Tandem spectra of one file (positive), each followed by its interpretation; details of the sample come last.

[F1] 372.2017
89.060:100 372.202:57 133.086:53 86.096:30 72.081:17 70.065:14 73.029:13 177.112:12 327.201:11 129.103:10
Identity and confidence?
Candidate ion formulas, none certain: C18H30NO7+ (81% of fragment height). Assuming C18H30NO7+: peaks explained: 177.112 C8H17O4+, 89.060 C4H9O2+, 73.029 C3H5O2+. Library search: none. Eluted at 96 s.

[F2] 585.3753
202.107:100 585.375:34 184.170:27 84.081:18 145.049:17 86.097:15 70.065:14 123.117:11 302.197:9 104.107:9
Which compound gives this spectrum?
Ion formula probably C30H53N2O9+. Eluted at 96 s.
Assigned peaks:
  m/z 70.065 C4H8N+
  m/z 84.081 C5H10N+
  m/z 86.097 C5H12N+
  m/z 104.107 C5H14NO+
  m/z 123.117 C9H15+
  m/z 145.049 C6H9O4+
  m/z 184.170 C11H22NO+
  m/z 202.107 C9H16NO4+
  m/z 302.197 C15H28NO5+
  m/z 585.375 C30H53N2O9+ (precursor)

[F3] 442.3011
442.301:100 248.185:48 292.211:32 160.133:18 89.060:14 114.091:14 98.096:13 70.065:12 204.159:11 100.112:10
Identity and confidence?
C20H44NO9+; most likely C20H43NO9 as [M+H]+. No structure assigned. Eluted at 97 s.
Assigned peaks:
  m/z 70.065 C4H8N+
  m/z 89.060 C4H9O2+
  m/z 98.096 C6H12N+
  m/z 100.112 C6H14N+
  m/z 114.091 C6H12NO+
  m/z 160.133 C8H18NO2+
  m/z 204.159 C10H22NO3+
  m/z 248.185 C12H26NO4+ (C8H18O5 lost)
  m/z 292.211 C14H30NO5+ (C6H14O4 lost)
  m/z 442.301 C20H44NO9+ (precursor)
Chance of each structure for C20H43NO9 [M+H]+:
  CCN(CCOCCOCCOCCO)CCOCCOCCOCCOCCO (in silico) 19%
  other 81%

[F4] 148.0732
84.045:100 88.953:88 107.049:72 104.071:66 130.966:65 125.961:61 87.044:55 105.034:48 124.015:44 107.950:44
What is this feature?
Composition C7H11NNaO+; not identified further. This ion alone may not settle the call. Much of the strong signal is not assigned to this ion. Eluted at 99 s.

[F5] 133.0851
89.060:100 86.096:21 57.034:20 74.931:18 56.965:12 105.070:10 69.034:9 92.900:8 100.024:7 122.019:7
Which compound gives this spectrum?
Low-mass fragments fit 89.060 C4H9O2+, 57.034 C3H5O+. No formula scored well. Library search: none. Eluted at 100 s.

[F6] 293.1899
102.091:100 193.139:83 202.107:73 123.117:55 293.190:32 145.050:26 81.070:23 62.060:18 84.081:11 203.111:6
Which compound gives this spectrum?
Low-mass fragments fit 123.117 C9H15+, 102.091 C5H12NO+, 84.081 C5H10N+, 81.070 C6H9+, 62.060 C2H8NO+. No formula scored well. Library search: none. Eluted at 100 s.

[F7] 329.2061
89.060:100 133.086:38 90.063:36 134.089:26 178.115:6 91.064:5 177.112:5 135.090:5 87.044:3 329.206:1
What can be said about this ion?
Low-mass fragments fit 89.060 C4H9O2+. No formula scored well. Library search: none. Eluted at 101 s.

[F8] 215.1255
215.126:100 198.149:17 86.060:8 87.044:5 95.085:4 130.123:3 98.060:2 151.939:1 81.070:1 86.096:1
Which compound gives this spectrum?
Composition C9H20NaO4+; not identified further. This ion alone may not settle the call. Eluted at 103 s.

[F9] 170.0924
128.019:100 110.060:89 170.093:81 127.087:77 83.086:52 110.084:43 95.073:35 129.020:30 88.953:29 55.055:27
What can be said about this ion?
Ion formula probably C7H12N3O2+. Eluted at 103 s.
Assigned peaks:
  m/z 55.055 C4H7+ (C3H5N3O2 lost)
  m/z 83.086 C6H11+ (CHN3O2 lost)
  m/z 110.060 C6H8NO+ (CH4N2O lost)
  m/z 127.087 C6H11N2O+ (HNCO lost)
  m/z 170.093 C7H12N3O2+ (precursor)

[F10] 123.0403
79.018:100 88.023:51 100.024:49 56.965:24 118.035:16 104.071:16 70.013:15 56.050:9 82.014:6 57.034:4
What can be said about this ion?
Low-mass fragments fit 56.050 C3H6N+. No formula scored well. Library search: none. Eluted at 105 s.

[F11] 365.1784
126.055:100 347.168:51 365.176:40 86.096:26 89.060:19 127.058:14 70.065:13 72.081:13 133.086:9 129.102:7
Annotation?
Precursor loses H2O to 347.168. Low-mass fragments fit 129.102 C6H13N2O+, 126.055 C6H8NO2+, 89.060 C4H9O2+, 86.096 C5H12N+, 72.081 C4H10N+, 70.065 C4H8N+. Candidate ion formulas, none certain: C12H25N6O7+ (89% of fragment height). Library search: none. Eluted at 106 s.

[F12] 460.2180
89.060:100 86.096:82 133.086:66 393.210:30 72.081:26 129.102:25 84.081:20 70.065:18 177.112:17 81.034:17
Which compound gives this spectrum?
Ion formula probably C25H31N3NaO4+. This scan alone may not settle the call. Eluted at 106 s.
Assigned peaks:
  m/z 70.065 C4H8N+
  m/z 72.081 C4H10N+
  m/z 81.034 C5H5O+
  m/z 84.081 C5H10N+
  m/z 86.096 C5H12N+
  m/z 129.102 C6H13N2O+
Chance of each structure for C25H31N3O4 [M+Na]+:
  Dicoumaroyl Spermidine, O=C(C=Cc1ccc(O)cc1)NCCCCNCCCNC(=O)C=Cc1ccc(O)cc1 9%
  O=C1CC(c2ccc(O)cc2)NCCCN(C(=O)C=Cc2ccc(O)cc2)CCCCN1 8%
  Lunarine, O=C1CCC23C=CC(=O)NCCCCNCCCNC(=O)C=Cc4ccc(c2c4)OC3C1 5%
  other 78%

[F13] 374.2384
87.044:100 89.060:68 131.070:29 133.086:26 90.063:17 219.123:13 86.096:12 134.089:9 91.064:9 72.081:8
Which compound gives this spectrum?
Low-mass fragments fit 131.070 C6H11O3+, 89.060 C4H9O2+, 87.044 C4H7O2+, 86.096 C5H12N+, 72.081 C4H10N+. No formula scored well. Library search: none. Eluted at 106 s.

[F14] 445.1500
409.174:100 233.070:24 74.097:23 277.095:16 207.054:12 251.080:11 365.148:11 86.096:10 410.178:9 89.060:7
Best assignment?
Precursor loses HCl to 409.174. Low-mass fragments fit 89.060 C4H9O2+, 86.096 C5H12N+, 74.097 C4H12N+. No formula scored well. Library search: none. Eluted at 109 s.

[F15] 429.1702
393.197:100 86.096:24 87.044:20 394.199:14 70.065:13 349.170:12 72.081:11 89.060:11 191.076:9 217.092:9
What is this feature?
Low-mass fragments fit 89.060 C4H9O2+, 87.044 C4H7O2+, 86.096 C5H12N+, 72.081 C4H10N+, 70.065 C4H8N+. No formula scored well. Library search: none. Eluted at 109 s.

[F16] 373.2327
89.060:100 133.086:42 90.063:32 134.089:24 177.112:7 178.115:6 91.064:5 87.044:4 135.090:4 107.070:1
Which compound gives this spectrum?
Low-mass fragments fit 89.060 C4H9O2+. No formula scored well. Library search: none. Eluted at 109 s.

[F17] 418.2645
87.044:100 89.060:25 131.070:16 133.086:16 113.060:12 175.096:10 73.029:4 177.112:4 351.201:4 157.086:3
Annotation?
[M+NH4]+ of C17H36O10; a weak lead is COC(O)COCCOCCOCCOCCOCCOCCOCCO or something close to it. Eluted at 111 s.
Assigned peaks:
  m/z 73.029 C3H5O2+
  m/z 87.044 C4H7O2+
  m/z 89.060 C4H9O2+
  m/z 113.060 C6H9O2+
  m/z 131.070 C6H11O3+
  m/z 175.096 C8H15O4+
Chance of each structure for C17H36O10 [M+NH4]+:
  COC(O)COCCOCCOCCOCCOCCOCCOCCO 17%
  other 83%

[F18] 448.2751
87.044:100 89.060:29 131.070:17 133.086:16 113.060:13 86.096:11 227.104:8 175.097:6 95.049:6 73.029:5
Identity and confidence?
Ion formula probably C18H42NO11+. Eluted at 112 s.
Assigned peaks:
  m/z 73.029 C3H5O2+
  m/z 87.044 C4H7O2+
  m/z 89.060 C4H9O2+
  m/z 95.049 C6H7O+
  m/z 113.060 C6H9O2+
  m/z 131.070 C6H11O3+
  m/z 175.097 C8H15O4+

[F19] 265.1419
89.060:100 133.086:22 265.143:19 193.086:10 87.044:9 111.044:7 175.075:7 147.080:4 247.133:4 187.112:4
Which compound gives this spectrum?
Ion formula probably C15H21O4+. Possibly formed in the source. Eluted at 112 s.
Assigned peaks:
  m/z 87.044 C4H7O2+ (C11H14O2 lost)
  m/z 111.044 C6H7O2+ (C9H14O2 lost)
  m/z 147.080 C10H11O+ (C5H10O3 lost)
  m/z 175.075 C11H11O2+ (C4H10O2 lost)
  m/z 193.086 C11H13O3+ (C4H8O lost)
  m/z 265.143 C15H21O4+ (precursor)

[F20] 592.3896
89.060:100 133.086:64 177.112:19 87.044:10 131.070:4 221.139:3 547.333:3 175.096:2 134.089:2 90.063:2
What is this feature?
C26H58NO13+; most likely C26H54O13 as [M+NH4]+. No structure assigned. Eluted at 125 s.
Assigned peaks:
  m/z 87.044 C4H7O2+
  m/z 89.060 C4H9O2+
  m/z 177.112 C8H17O4+
Chance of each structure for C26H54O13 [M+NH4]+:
  CCOCCOCCOCCOCCOCCOCCOCCOCCOCCOCCOCCOCCO 43%
  OCCOCCOCCOCCOCCOCCCCOCCOCCOCCOCCOCCOCCO 5%
  other 52%

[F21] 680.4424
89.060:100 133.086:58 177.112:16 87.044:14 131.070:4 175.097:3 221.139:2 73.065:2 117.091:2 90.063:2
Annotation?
C30H66NO15+; most likely C30H62O15 as [M+NH4]+. No structure assigned. Class: Organooxygen compounds. Eluted at 132 s.
Assigned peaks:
  m/z 87.044 C4H7O2+
  m/z 89.060 C4H9O2+
  m/z 131.070 C6H11O3+
  m/z 177.112 C8H17O4+
Chance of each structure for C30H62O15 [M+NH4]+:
  CCOCCOCCOCCOCCOCCOCCOCCOCCOCCOCCOCCOCCOCCOCCO 43%
  OCCOCCOCCOCCOCCOCCOCCCCOCCOCCOCCOCCOCCOCCOCCO 17%
  other 40%

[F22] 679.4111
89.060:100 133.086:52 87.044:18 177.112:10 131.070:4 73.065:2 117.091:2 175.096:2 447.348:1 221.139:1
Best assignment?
Likely HO-PEG15-OH, OCCOCCOCCOCCOCCOCCOCCOCCOCCOCCOCCOCCOCCOCCOCCO (C30H62O16, [M+H]+). Class: Organooxygen compounds. Eluted at 135 s.
Assigned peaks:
  m/z 87.044 C4H7O2+
  m/z 89.060 C4H9O2+
  m/z 131.070 C6H11O3+
  m/z 177.112 C8H17O4+
Chance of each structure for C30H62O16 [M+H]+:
  HO-PEG15-OH, OCCOCCOCCOCCOCCOCCOCCOCCOCCOCCOCCOCCOCCOCCOCCO 86%
  other 14%

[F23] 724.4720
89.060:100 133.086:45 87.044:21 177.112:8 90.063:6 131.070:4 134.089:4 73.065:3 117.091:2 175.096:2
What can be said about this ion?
Ion formula probably C32H70NO16+. Eluted at 135 s.
Assigned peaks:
  m/z 87.044 C4H7O2+
  m/z 89.060 C4H9O2+
  m/z 131.070 C6H11O3+
  m/z 177.112 C8H17O4+
Chance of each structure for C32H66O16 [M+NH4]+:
  OCCOCCOCCOCCOCCOCCOCCOCCCCOCCOCCOCCOCCOCCOCCOCCO (in silico) 11%
  CCOCCOCCOCCOCCOCCOCCOCCOCCOCCOCCOCCOCCOCCOCCOCCO 4%
  other 85%

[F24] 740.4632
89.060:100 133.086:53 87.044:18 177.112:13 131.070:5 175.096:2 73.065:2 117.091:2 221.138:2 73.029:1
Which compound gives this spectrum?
Likely HO-PEG16-OH, OCCOCCOCCOCCOCCOCCOCCOCCOCCOCCOCCOCCOCCOCCOCCOCCO (C32H66O17, [M+NH4]+). Eluted at 136 s.
Assigned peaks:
  m/z 87.044 C4H7O2+
  m/z 89.060 C4H9O2+
  m/z 131.070 C6H11O3+
  m/z 177.112 C8H17O4+
Chance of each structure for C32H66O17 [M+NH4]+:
  HO-PEG16-OH, OCCOCCOCCOCCOCCOCCOCCOCCOCCOCCOCCOCCOCCOCCOCCOCCO 84%
  other 16%

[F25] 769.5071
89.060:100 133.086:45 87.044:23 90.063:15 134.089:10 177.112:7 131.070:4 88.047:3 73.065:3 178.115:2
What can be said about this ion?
Low-mass fragments fit 89.060 C4H9O2+, 87.044 C4H7O2+. No formula scored well. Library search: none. Eluted at 138 s.

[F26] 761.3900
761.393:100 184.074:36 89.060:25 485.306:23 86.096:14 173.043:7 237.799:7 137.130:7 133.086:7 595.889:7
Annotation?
Low-mass fragments fit 89.060 C4H9O2+, 86.096 C5H12N+. No formula scored well. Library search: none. Eluted at 138 s.

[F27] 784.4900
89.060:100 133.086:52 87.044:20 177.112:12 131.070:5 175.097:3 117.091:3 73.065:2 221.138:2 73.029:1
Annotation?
Likely HO-PEG17-OH, OCCOCCOCCOCCOCCOCCOCCOCCOCCOCCOCCOCCOCCOCCOCCOCCOCCO (C34H70O18, [M+NH4]+). Eluted at 139 s.
Assigned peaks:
  m/z 87.044 C4H7O2+
  m/z 89.060 C4H9O2+
  m/z 131.070 C6H11O3+
  m/z 177.112 C8H17O4+
Chance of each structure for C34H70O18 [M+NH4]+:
  HO-PEG17-OH, OCCOCCOCCOCCOCCOCCOCCOCCOCCOCCOCCOCCOCCOCCOCCOCCOCCO 87%
  other 13%

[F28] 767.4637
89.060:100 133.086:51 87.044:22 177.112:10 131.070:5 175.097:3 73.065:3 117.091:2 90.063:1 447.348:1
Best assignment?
Likely HO-PEG17-OH, OCCOCCOCCOCCOCCOCCOCCOCCOCCOCCOCCOCCOCCOCCOCCOCCOCCO (C34H70O18, [M+H]+). Eluted at 139 s.
Assigned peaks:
  m/z 87.044 C4H7O2+
  m/z 89.060 C4H9O2+
  m/z 131.070 C6H11O3+
  m/z 177.112 C8H17O4+
Chance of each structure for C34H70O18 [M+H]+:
  HO-PEG17-OH, OCCOCCOCCOCCOCCOCCOCCOCCOCCOCCOCCOCCOCCOCCOCCOCCOCCO 80%
  other 20%

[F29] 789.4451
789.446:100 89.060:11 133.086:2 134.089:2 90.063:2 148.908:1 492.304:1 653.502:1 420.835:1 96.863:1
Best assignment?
Likely HO-PEG17-OH, OCCOCCOCCOCCOCCOCCOCCOCCOCCOCCOCCOCCOCCOCCOCCOCCOCCO (C34H70O18, [M+Na]+). Class: Organooxygen compounds. This ion alone may not settle the call. Eluted at 140 s.
Assigned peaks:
  m/z 89.060 C4H9O2+
  m/z 789.446 C34H70NaO18+ (precursor)

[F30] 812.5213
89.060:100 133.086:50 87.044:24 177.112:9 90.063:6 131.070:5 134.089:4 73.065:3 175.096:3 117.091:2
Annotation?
C36H78NO18+; most likely C36H74O18 as [M+NH4]+. No structure assigned. Eluted at 140 s.
Assigned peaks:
  m/z 87.044 C4H7O2+
  m/z 89.060 C4H9O2+
  m/z 131.070 C6H11O3+
  m/z 177.112 C8H17O4+
Chance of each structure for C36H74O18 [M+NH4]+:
  CCC(COCCOCCOCCOCCOCCO)(COCCOCCOCCOCCOCCO)COCCOCCOCCOCCOCCO 30%
  CCC(COCCOCCOCCOCCO)(COCCOCCOCCOCCO)COCCOCCOCCOCCOCCOCCOCCO (in silico) 5%
  CCC(CO)(COCCOCCOCCOCCOCCOCCOCCO)COCCOCCOCCOCCOCCOCCOCCOCCO (in silico) 4%
  other 61%

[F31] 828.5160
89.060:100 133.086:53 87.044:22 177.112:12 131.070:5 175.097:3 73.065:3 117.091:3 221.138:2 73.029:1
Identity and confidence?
Likely OCCOCCOCCOCCOCCOCCOCCOCCOCCOCCOCCOCCOCCOCCOCCOCCOCCOCCO (C36H74O19, [M+NH4]+). Class: Organooxygen compounds. Eluted at 141 s.
Assigned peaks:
  m/z 87.044 C4H7O2+
  m/z 89.060 C4H9O2+
  m/z 131.070 C6H11O3+
  m/z 177.112 C8H17O4+
Chance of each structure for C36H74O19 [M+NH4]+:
  OCCOCCOCCOCCOCCOCCOCCOCCOCCOCCOCCOCCOCCOCCOCCOCCOCCOCCO 70%
  other 30%

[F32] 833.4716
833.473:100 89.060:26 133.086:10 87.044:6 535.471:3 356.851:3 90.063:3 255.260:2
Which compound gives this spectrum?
Ion formula probably C36H74NaO19+. Class: Organooxygen compounds. This ion alone may not settle the call. Eluted at 142 s.
Assigned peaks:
  m/z 87.044 C4H7O2+
  m/z 89.060 C4H9O2+
  m/z 833.473 C36H74NaO19+ (precursor)

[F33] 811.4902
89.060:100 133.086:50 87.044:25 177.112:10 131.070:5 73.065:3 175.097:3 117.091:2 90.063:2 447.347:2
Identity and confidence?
Ion formula probably C36H75O19+. Class: Organooxygen compounds. Eluted at 142 s.
Assigned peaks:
  m/z 87.044 C4H7O2+
  m/z 89.060 C4H9O2+
  m/z 131.070 C6H11O3+
  m/z 177.112 C8H17O4+

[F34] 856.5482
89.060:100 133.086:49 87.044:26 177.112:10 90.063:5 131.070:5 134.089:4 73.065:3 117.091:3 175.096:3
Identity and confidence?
Ion formula probably C38H82NO19+. Eluted at 142 s.
Assigned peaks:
  m/z 87.044 C4H7O2+
  m/z 89.060 C4H9O2+
  m/z 131.070 C6H11O3+
  m/z 177.112 C8H17O4+
Chance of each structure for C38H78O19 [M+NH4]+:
  CCC(CO)(COCCOCCOCCOCCOCCOCCOCCOCCO)COCCOCCOCCOCCOCCOCCOCCOCCO (in silico) 8%
  OCCOCCOCCOCCOCCOCCOCCOCCOCCCCOCCOCCOCCOCCOCCOCCOCCOCCOCCO 4%
  other 88%

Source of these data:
Source given for the study: environmental samples
Instrument: Q Exactive
Preparation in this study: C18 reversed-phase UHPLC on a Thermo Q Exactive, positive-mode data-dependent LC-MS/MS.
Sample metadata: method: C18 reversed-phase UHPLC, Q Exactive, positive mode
Title: EMP 500 Metabolomics
